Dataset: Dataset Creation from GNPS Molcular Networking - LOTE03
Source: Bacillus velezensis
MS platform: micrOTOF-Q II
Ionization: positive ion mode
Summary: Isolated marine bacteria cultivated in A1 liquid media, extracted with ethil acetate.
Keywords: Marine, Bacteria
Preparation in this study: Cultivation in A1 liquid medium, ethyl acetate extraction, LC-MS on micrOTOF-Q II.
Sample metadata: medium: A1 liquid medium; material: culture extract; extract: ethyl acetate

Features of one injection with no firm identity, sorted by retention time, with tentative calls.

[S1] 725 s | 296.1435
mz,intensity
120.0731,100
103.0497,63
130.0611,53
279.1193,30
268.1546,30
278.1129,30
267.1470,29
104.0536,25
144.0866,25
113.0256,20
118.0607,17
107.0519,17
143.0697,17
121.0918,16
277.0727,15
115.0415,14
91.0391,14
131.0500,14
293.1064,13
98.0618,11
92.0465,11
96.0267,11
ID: Low-mass fragments fit 103.0497 C3H7N2O2+, 91.0391 C3H7O3+. No confident formula. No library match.

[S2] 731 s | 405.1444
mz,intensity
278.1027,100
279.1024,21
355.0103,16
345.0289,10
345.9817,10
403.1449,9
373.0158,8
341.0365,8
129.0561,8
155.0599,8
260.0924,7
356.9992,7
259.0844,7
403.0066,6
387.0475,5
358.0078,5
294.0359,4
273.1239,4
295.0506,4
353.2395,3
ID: Candidate ion formulas, none certain: C21H22N2NaO5+, score 0.34. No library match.

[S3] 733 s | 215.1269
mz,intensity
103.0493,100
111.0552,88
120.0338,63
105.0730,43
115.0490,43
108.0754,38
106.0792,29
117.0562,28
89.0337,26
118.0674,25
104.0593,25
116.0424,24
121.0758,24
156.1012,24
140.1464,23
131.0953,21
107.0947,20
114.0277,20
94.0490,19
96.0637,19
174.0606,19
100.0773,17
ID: Low-mass fragments fit 121.0758 C7H9N2+. No confident formula. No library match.
